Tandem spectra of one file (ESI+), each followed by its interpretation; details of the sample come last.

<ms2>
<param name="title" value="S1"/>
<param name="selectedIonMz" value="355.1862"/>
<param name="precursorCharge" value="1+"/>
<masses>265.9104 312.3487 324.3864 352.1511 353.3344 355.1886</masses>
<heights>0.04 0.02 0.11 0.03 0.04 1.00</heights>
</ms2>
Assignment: Best ion formula, uncertain: C20H28NaO4+. This scan alone may not settle the call. It comes off at 420 s.

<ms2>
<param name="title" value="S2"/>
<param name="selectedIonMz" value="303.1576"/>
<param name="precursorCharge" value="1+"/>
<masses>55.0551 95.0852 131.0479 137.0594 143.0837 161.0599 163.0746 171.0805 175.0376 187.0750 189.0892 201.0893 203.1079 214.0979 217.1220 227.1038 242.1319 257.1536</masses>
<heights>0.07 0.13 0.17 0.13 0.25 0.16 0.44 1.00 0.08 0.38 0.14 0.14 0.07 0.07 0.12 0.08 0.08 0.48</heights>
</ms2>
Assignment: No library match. No formula scored well. Losses from the precursor: CH2O2 to 257.1536. Low-mass fragments fit 95.0852 C7H11+. It comes off at 457 s.

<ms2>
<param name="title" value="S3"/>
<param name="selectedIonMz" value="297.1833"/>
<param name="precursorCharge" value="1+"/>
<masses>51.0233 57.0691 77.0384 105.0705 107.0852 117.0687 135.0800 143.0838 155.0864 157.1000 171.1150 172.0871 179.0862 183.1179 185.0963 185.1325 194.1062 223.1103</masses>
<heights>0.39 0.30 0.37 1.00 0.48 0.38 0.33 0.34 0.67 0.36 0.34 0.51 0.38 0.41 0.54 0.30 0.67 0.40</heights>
<label>"C4H3+" "C4H9+" "C6H5+" "C8H9+" "C8H11+" "" "C9H11O+" "" "C12H11+" "" "" "" "C14H11+" "C14H15+" "C13H13O+" "C14H17+" "" ""</label>
</ms2>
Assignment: Best ion formula, uncertain: C20H25O2+. Confidence 0.81. It comes off at 598 s.

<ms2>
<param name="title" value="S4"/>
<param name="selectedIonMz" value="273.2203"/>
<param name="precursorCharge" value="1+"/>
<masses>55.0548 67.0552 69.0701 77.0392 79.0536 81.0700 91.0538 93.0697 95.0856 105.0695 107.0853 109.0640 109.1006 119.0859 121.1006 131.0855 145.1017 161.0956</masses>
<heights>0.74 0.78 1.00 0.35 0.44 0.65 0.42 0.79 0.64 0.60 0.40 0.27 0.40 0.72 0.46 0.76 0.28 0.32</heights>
<label>"C4H7+" "C5H7+" "C5H9+" "C6H5+" "C6H7+" "C6H9+" "C7H7+" "C7H9+" "C7H11+" "C8H9+" "C8H11+" "C7H9O+" "C8H13+" "C9H11+" "" "C10H11+" "C11H13+" "C11H13O+"</label>
</ms2>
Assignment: Ion C19H29O+, likely [M+H]+ of C19H28O; structure open. Confidence 0.89. It comes off at 575 s.

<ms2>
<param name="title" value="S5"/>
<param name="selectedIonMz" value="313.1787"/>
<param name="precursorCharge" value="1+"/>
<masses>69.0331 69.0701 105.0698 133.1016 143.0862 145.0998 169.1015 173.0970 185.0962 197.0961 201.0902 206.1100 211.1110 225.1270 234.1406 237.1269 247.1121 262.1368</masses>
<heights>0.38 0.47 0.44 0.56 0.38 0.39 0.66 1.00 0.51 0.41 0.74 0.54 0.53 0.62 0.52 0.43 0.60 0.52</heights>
<label>"C4H5O+" "C5H9+" "C8H9+" "C10H13+" "C11H11+" "" "C13H13+" "C12H13O+" "C13H13O+" "C14H13O+" "C13H13O2+" "C16H14+•" "C15H15O+" "C16H17O+ loss of C4H8O2" "C18H18+•" "C17H17O+ loss of C3H8O2" "C18H15O+ loss of C2H10O2" ""</label>
</ms2>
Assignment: Best ion formula, uncertain: C20H25O3+. Confidence 0.88. It comes off at 460 s.

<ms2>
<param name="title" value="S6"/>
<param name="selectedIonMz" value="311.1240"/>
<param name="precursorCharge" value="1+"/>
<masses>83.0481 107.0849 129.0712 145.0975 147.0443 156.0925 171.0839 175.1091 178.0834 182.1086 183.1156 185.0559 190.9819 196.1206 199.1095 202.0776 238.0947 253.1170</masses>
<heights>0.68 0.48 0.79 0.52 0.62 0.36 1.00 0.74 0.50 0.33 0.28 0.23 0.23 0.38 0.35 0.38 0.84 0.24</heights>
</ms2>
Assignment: Ion formula C17H20NaO4+; adduct and structure open. This ion alone may not settle the call. It comes off at 435 s.

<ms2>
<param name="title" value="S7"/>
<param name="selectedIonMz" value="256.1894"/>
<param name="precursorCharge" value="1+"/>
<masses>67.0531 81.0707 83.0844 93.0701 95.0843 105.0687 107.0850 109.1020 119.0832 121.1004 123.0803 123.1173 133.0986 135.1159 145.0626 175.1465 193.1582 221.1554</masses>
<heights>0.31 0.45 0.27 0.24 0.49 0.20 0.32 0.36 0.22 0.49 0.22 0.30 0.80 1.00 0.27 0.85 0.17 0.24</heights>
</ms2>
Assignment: Best ion formula, uncertain: C14H26NO3+. This scan alone may not settle the call. It comes off at 442 s.

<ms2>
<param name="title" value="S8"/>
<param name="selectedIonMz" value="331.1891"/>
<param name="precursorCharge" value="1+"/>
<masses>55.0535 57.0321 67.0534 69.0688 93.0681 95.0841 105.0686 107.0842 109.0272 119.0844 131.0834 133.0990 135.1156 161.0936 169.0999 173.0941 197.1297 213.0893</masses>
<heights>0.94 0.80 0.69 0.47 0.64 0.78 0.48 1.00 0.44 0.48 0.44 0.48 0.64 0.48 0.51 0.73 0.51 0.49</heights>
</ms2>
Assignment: Ion formula C20H27O4+; adduct and structure open. This scan alone may not settle the call. It comes off at 470 s.

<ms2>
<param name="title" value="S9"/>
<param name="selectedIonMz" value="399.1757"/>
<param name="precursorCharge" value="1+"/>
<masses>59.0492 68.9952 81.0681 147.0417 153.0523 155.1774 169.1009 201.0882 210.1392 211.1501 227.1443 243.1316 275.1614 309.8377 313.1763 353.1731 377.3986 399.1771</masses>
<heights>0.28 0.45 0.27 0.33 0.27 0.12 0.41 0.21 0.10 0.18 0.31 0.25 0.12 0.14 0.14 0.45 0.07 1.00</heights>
<label>"C3H7O+" "CH2NaO2+" "" "C7H8NaO2+" "C6H10NaO3+" "" "C13H13+" "C11H14NaO2+" "" "" "" "" "C15H24NaO3+" "" "C18H26NaO3+ loss of C3H2O3" "C20H26NaO4+ loss of CH2O2" "" "precursor"</label>
</ms2>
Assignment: Best ion formula, uncertain: C21H28NaO6+. Confidence 0.84. It comes off at 445 s.

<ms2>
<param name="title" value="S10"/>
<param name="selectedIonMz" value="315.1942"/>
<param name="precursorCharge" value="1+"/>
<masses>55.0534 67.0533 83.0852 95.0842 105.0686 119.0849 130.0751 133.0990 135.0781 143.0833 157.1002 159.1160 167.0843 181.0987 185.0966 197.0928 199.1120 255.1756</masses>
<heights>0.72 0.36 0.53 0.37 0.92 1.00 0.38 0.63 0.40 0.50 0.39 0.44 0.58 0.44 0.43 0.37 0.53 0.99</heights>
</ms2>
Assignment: Ion formula C20H27O3+; adduct and structure open. It comes off at 610 s.

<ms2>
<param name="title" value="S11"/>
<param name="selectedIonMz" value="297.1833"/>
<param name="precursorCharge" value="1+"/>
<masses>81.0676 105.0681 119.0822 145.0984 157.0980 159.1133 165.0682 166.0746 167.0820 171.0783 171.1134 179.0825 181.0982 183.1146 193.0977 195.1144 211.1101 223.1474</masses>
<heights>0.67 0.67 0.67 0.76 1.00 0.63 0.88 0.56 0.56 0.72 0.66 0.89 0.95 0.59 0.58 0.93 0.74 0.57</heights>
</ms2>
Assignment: Ion formula C20H25O2+; adduct and structure open. This scan alone may not settle the call. Much of the strong signal is not assigned to this ion. It comes off at 556 s.

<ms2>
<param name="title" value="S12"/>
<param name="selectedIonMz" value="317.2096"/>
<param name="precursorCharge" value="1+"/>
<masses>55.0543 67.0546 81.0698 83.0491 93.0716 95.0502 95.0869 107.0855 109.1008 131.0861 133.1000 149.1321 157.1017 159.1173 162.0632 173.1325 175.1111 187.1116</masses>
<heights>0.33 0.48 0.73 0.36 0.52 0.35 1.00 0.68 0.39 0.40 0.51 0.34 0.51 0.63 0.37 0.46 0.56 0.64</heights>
<label>"C4H7+" "C5H7+" "C6H9+" "C5H7O+" "" "C6H7O+" "" "C8H11+" "C8H13+" "C10H11+" "" "C11H17+" "C12H13+" "C12H15+" "" "C13H17+" "C12H15O+" "C13H15O+"</label>
</ms2>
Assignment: Ion formula C20H29O3+; adduct and structure open. Confidence 1.00. It comes off at 455 s.

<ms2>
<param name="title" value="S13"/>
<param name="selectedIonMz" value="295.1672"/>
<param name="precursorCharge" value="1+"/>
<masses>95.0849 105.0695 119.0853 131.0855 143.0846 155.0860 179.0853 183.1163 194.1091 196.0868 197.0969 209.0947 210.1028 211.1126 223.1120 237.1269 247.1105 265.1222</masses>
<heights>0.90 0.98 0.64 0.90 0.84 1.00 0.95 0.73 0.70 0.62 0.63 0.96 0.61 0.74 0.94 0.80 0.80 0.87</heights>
<label>"C7H11+" "C8H9+" "C9H11+" "C10H11+" "" "C12H11+" "C14H11+" "C14H15+" "C15H14+•" "" "C14H13O+ loss of C6H10O" "" "" "C15H15O+ loss of C5H8O" "C16H15O+ loss of C4H8O" "C17H17O+ loss of C3H6O" "" "C18H17O2+ loss of C2H6"</label>
</ms2>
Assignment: Best ion formula, uncertain: C20H23O2+. This ion alone may not settle the call. Confidence 0.86. It comes off at 509 s.

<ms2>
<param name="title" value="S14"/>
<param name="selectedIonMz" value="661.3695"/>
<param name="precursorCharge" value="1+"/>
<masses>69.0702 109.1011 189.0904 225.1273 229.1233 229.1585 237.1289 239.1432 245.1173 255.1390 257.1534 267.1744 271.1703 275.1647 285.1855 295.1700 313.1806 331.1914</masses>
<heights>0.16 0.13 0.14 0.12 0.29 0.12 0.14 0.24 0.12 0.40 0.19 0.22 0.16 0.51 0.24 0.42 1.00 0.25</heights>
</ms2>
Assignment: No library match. Ranked ion formulas (unconfirmed): C40H53O8+ (score 0.57, explains 96%); C33H58O11P+ (score 0.15, explains 96%). Top candidate: [M+H]+ of C40H52O8. Assuming C40H53O8+: assigned ions: 331.1914 C20H27O4+, 313.1806 C20H25O3+, 295.1700 C20H23O2+, 285.1855 C19H25O2+, 275.1647 C17H23O3+, 271.1703 C18H23O2+, 267.1744 C19H23O+, 257.1534 C17H21O2+, 255.1390 C17H19O2+, 245.1173 C15H17O3+, 239.1432 C17H19O+, 229.1585 C16H21O+, 229.1233 C15H17O2+, 225.1273 C16H17O+, 189.0904 C12H13O2+, 109.1011 C8H13+, 69.0702 C5H9+. It comes off at 495 s.

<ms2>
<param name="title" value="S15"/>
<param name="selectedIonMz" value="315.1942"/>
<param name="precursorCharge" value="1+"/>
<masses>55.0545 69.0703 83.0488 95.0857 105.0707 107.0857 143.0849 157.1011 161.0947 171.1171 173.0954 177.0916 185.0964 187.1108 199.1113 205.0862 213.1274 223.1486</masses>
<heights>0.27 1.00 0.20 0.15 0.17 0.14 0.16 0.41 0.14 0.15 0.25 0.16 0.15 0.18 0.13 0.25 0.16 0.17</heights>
<label>"C4H7+" "C5H9+" "C5H7O+" "C7H11+" "C8H9+" "C8H11+" "C11H11+" "C12H13+" "" "C13H15+" "C12H13O+" "C11H13O2+" "C13H13O+" "" "C14H15O+" "C12H13O3+" "C15H17O+" "C17H19+ loss of C3H8O3"</label>
</ms2>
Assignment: Ion C20H27O3+, likely [M+H]+ of C20H26O3; structure open. Confidence 0.78. It comes off at 418 s.

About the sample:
Species: Sandwithia guyanensis
Acquired on: 6520 Quadrupole Time-of-Flight LC/MS
Preparation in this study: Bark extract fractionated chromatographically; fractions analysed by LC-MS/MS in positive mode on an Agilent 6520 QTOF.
Sample: fraction: F6; material: bark
Study: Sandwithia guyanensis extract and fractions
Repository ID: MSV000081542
